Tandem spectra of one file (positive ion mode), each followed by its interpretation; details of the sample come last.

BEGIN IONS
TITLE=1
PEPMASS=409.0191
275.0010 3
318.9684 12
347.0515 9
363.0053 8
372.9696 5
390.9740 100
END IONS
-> Likely inorganic or metal-containing ion. tR 7.6 min. Collision energy 35.

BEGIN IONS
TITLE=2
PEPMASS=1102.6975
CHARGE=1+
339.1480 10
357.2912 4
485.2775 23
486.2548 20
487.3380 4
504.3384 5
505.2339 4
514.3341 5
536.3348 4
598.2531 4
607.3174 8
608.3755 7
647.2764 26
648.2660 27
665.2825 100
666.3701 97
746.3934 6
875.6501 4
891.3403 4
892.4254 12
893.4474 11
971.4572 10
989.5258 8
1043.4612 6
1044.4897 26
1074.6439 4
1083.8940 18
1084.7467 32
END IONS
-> Tentatively Aureobasidin A, CCC(C)C1NC(=O)C2CCCN2C(=O)C(Cc2ccccc2)N(C)C(=O)C(Cc2ccccc2)NC(=O)C(C(C)C)N(C)C(=O)C(C(C)CC)OC(=O)C(C(C)(C)O)N(C)C(=O)C(CC(C)C)NC(=O)C(C(C)C)N(C)C1=O or a related isomer (C60H92N8O11, [M+H]+). The selected precursor is its M+1 isotope peak. tR 7.5 min. Collision energy 35.

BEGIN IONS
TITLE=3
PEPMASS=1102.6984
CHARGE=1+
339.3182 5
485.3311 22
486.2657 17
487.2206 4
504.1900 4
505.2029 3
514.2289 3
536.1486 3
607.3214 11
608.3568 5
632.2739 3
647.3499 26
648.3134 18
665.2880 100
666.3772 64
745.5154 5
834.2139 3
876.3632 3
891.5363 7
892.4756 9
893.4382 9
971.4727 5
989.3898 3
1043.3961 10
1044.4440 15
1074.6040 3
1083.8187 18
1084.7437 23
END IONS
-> Tentatively Aureobasidin A, CCC(C)C1NC(=O)C2CCCN2C(=O)C(Cc2ccccc2)N(C)C(=O)C(Cc2ccccc2)NC(=O)C(C(C)C)N(C)C(=O)C(C(C)CC)OC(=O)C(C(C)(C)O)N(C)C(=O)C(CC(C)C)NC(=O)C(C(C)C)N(C)C1=O or a related isomer (C60H92N8O11, [M+H]+). The selected precursor is its M+1 isotope peak. tR 7.2 min. Collision energy 35.

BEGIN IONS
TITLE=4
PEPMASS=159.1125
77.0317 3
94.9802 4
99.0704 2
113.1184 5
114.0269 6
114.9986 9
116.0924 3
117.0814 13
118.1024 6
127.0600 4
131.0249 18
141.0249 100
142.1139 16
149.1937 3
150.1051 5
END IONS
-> Ion formula C7H15N2O2+; adduct and structure open. This scan alone may not settle the call. Some main peaks are unassigned, so the spectrum may be mixed. tR 7.2 min. Collision energy 35.

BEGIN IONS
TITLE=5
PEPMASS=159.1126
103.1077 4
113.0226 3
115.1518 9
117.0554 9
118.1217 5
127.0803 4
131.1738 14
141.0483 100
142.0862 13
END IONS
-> Ion formula C7H15N2O2+; adduct and structure open. This scan alone may not settle the call. Some main peaks are unassigned, so the spectrum may be mixed. tR 7.1 min. Collision energy 35.

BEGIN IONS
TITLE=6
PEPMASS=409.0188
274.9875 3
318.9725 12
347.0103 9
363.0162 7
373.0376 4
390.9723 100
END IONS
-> Likely inorganic or metal-containing ion. This scan alone may not settle the call. tR 7.7 min. Collision energy 35.

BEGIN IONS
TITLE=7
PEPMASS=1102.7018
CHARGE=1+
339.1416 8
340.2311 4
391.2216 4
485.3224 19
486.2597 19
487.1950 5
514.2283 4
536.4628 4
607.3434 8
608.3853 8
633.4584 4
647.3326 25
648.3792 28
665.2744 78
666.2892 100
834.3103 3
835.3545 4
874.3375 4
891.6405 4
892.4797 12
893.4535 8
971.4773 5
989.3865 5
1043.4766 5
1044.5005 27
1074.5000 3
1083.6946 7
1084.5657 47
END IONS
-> Tentatively Aureobasidin A, CCC(C)C1NC(=O)C2CCCN2C(=O)C(Cc2ccccc2)N(C)C(=O)C(Cc2ccccc2)NC(=O)C(C(C)C)N(C)C(=O)C(C(C)CC)OC(=O)C(C(C)(C)O)N(C)C(=O)C(CC(C)C)NC(=O)C(C(C)C)N(C)C1=O or a related isomer (C60H92N8O11, [M+H]+). The selected precursor is its M+1 isotope peak. tR 7.2 min. Collision energy 35.

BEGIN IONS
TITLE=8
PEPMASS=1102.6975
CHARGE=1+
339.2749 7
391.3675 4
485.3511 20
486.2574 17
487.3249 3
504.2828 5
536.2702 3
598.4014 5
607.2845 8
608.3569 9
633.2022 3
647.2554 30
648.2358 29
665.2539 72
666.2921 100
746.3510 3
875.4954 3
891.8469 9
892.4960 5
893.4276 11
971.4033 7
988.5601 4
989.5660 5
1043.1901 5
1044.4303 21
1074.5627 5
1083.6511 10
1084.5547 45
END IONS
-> Tentatively Aureobasidin A, CCC(C)C1NC(=O)C2CCCN2C(=O)C(Cc2ccccc2)N(C)C(=O)C(Cc2ccccc2)NC(=O)C(C(C)C)N(C)C(=O)C(C(C)CC)OC(=O)C(C(C)(C)O)N(C)C(=O)C(CC(C)C)NC(=O)C(C(C)C)N(C)C1=O or a related isomer (C60H92N8O11, [M+H]+). The selected precursor is its M+1 isotope peak. tR 7.2 min. Collision energy 35.

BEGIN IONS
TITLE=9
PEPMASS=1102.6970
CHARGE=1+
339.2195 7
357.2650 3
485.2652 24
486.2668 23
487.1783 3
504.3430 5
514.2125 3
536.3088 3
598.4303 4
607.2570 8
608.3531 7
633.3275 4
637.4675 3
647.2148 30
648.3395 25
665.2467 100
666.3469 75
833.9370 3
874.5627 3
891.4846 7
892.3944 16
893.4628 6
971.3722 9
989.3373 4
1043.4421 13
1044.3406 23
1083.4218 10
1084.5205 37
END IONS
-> Tentatively Aureobasidin A, CCC(C)C1NC(=O)C2CCCN2C(=O)C(Cc2ccccc2)N(C)C(=O)C(Cc2ccccc2)NC(=O)C(C(C)C)N(C)C(=O)C(C(C)CC)OC(=O)C(C(C)(C)O)N(C)C(=O)C(CC(C)C)NC(=O)C(C(C)C)N(C)C1=O or a related isomer (C60H92N8O11, [M+H]+). The selected precursor is its M+1 isotope peak. tR 7.4 min. Collision energy 35.

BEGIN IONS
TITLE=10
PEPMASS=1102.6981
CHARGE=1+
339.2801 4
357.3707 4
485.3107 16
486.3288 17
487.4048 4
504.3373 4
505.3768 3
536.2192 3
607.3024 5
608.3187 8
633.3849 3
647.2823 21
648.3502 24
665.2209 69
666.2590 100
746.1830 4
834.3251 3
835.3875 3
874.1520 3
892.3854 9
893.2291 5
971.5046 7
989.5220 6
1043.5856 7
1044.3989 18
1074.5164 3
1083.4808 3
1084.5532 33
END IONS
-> Tentatively Aureobasidin A, CCC(C)C1NC(=O)C2CCCN2C(=O)C(Cc2ccccc2)N(C)C(=O)C(Cc2ccccc2)NC(=O)C(C(C)C)N(C)C(=O)C(C(C)CC)OC(=O)C(C(C)(C)O)N(C)C(=O)C(CC(C)C)NC(=O)C(C(C)C)N(C)C1=O or a related isomer (C60H92N8O11, [M+H]+). The selected precursor is its M+1 isotope peak. tR 7.6 min. Collision energy 35.

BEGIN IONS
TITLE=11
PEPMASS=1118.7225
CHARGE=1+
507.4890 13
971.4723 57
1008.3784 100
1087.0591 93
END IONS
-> Ion formula probably C60H96N9O11+. Another ion of the same compound would help confirm this. Some main peaks are unassigned, so the spectrum may be mixed. tR 7.7 min. Collision energy 35.

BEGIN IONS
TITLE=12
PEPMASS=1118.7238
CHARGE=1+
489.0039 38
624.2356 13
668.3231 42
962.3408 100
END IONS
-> Ion formula probably C60H96N9O11+. Another ion of the same compound would help confirm this. Some main peaks are unassigned, so the spectrum may be mixed. tR 7.5 min. Collision energy 35.

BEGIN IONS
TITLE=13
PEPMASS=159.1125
97.0942 3
99.1074 2
102.1082 3
103.1385 5
113.1182 2
115.0598 7
117.1398 11
127.1193 9
131.1062 20
138.1102 2
141.0799 100
142.0867 20 C7H12NO2+ (loss of NH3)
END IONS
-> Ion formula C7H15N2O2+; adduct and structure open. This scan alone may not settle the call. tR 7.3 min. Collision energy 35.

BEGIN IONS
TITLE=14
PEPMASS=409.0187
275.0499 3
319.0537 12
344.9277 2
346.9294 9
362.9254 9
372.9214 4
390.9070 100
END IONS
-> Likely inorganic or metal-containing ion. tR 7.6 min. Collision energy 35.

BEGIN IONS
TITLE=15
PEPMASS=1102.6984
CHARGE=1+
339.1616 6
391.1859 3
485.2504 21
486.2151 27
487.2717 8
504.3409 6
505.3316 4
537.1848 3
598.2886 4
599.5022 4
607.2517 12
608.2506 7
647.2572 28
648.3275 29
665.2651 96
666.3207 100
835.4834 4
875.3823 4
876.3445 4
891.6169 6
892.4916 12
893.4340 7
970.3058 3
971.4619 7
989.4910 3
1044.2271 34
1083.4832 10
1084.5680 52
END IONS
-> Tentatively Aureobasidin A, CCC(C)C1NC(=O)C2CCCN2C(=O)C(Cc2ccccc2)N(C)C(=O)C(Cc2ccccc2)NC(=O)C(C(C)C)N(C)C(=O)C(C(C)CC)OC(=O)C(C(C)(C)O)N(C)C(=O)C(CC(C)C)NC(=O)C(C(C)C)N(C)C1=O or a related isomer (C60H92N8O11, [M+H]+). The selected precursor is its M+1 isotope peak. tR 7.5 min. Collision energy 35.

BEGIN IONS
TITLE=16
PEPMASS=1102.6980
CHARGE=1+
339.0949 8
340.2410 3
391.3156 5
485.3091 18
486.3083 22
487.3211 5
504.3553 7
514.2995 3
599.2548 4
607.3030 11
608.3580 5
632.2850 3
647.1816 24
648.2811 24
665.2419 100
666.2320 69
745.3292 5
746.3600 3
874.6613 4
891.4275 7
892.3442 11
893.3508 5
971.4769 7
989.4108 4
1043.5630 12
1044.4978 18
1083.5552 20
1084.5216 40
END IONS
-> Tentatively Aureobasidin A, CCC(C)C1NC(=O)C2CCCN2C(=O)C(Cc2ccccc2)N(C)C(=O)C(Cc2ccccc2)NC(=O)C(C(C)C)N(C)C(=O)C(C(C)CC)OC(=O)C(C(C)(C)O)N(C)C(=O)C(CC(C)C)NC(=O)C(C(C)C)N(C)C1=O or a related isomer (C60H92N8O11, [M+H]+). The selected precursor is its M+1 isotope peak. tR 7.1 min. Collision energy 35.

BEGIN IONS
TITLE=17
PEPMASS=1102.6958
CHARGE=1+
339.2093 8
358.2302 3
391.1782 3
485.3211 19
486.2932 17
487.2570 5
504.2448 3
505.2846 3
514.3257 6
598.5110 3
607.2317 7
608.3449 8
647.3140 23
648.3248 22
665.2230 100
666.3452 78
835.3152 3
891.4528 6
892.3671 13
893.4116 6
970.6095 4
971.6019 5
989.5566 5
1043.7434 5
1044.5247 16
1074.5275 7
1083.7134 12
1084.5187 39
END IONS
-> Tentatively Aureobasidin A, CCC(C)C1NC(=O)C2CCCN2C(=O)C(Cc2ccccc2)N(C)C(=O)C(Cc2ccccc2)NC(=O)C(C(C)C)N(C)C(=O)C(C(C)CC)OC(=O)C(C(C)(C)O)N(C)C(=O)C(CC(C)C)NC(=O)C(C(C)C)N(C)C1=O or a related isomer (C60H92N8O11, [M+H]+). The selected precursor is its M+1 isotope peak. tR 7.7 min. Collision energy 35.

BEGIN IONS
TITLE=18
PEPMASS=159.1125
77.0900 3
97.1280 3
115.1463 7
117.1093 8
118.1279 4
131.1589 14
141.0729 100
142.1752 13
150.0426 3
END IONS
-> Ion formula C7H15N2O2+; adduct and structure open. This scan alone may not settle the call. Some main peaks are unassigned, so the spectrum may be mixed. tR 7.1 min. Collision energy 35.

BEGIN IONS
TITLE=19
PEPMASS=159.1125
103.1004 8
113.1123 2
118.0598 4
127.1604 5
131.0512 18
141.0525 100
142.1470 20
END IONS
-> Ion formula C7H15N2O2+; adduct and structure open. This scan alone may not settle the call. Some main peaks are unassigned, so the spectrum may be mixed. tR 7.2 min. Collision energy 35.

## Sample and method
Species named by the depositors: Brassica oleracea var. capitata
Instrument: LTQ-FT (Thermo Fisher Scientific)
Sample metadata: cultivar: K7-705; organism: Brassica oleracea var. capitata; tissue: leaf
Project: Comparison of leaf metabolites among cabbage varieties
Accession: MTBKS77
